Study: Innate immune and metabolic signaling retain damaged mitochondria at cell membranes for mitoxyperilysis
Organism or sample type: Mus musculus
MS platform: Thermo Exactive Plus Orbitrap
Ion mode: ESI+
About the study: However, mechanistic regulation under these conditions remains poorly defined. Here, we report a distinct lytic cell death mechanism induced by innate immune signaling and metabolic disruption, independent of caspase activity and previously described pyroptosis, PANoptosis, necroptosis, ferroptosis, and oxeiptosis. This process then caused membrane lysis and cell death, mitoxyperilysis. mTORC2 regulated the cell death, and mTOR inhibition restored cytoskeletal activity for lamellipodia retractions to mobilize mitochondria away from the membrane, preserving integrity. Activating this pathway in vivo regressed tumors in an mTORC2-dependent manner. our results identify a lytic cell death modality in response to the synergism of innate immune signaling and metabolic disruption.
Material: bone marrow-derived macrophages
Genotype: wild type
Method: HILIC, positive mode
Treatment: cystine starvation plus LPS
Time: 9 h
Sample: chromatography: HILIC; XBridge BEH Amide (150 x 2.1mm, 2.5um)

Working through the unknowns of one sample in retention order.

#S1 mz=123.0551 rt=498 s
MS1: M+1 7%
78.034: 1 C5H4N+ (CH3NO lost)
80.049: 9 C5H6N+ (HNCO lost)
96.044: 2 C5H6NO+ (HCN lost)
106.029: 1 C6H4NO+ (NH3 lost)
123.055: 100 C6H7N2O+ precursor
Result: [M+H]+ of C6H6N2O; probably Nicotinamide, NC(=O)c1cccnc1 or a near isomer. Likely class: Pyridines and derivatives. (p = 0.73).
Ranked candidates for C6H6N2O [M+H]+: Nicotinamide, NC(=O)c1cccnc1, p=45%; something else, p=55%

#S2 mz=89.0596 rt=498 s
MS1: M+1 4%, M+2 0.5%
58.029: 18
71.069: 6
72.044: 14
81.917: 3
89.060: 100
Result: Best ion formula, uncertain: C4H9O2+. Possibly formed in the source.

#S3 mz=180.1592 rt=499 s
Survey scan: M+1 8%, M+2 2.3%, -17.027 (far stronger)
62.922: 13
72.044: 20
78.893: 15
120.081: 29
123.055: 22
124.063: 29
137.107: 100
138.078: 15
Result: Formula: undetermined. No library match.

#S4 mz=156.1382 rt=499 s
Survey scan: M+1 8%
58.065: 100 C3H8N+ (C6H10O lost)
83.049: 8 C5H7O+ (C4H11N lost)
156.138: 28 C9H18NO+ precursor
Result: [M+H]+ of C9H17NO, probably Triacetonamine, CC1(C)CC(=O)CC(C)(C)N1. Likely class: Piperidines. (p = 0.86).
Ranked candidates for C9H17NO [M+H]+: Triacetonamine, CC1(C)CC(=O)CC(C)(C)N1, p=86%; something else, p=14%

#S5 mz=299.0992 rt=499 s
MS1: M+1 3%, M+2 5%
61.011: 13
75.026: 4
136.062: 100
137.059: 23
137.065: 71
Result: [M+H]+ of C11H15N5O3S, probably 5'-methylthioadenosine, CSCC1OC(n2cnc3c(N)ncnc32)C(O)C1O. Likely class: 5'-deoxyribonucleosides. What was isolated is the M+1 isotope of that ion. (p = 0.88)

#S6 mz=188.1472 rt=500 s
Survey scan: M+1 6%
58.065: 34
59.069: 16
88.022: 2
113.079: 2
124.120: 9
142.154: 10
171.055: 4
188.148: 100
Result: Best ion formula, uncertain: C9H19N2O2+. What was isolated is the M+1 isotope of that ion.

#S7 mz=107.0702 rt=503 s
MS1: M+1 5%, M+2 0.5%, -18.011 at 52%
63.044: 13 C2H7O2+ (C2H4O lost)
89.060: 100 C4H9O2+ (H2O lost)
91.054: 5
95.049: 5
Result: Tentatively Diethylene glycol, OCCOCCO or a related isomer (C4H10O3, [M+H]+). Likely class: Organooxygen compounds. (p = 0.52).
Ranked candidates for C4H10O3 [M+H]+: Diethylene glycol, OCCOCCO, p=47%; something else, p=53%

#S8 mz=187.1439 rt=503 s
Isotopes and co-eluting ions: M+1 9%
58.065: 50 C3H8N+
88.022: 3
112.076: 4 C6H10NO+ (C3H9NO lost)
123.117: 8
141.151: 9
187.144: 100 C9H19N2O2+ precursor
Result: [M+H]+ of C9H18N2O2; best candidate, uncertain: 2,2,6,6-tetramethyl-4-nitropiperidine, CC1(C)CC([N+](=O)[O-])CC(C)(C)N1. (p = 0.62).
Ranked candidates for C9H18N2O2 [M+H]+: 2,2,6,6-tetramethyl-4-nitropiperidine, CC1(C)CC([N+](=O)[O-])CC(C)(C)N1, p=62%; something else, p=38%
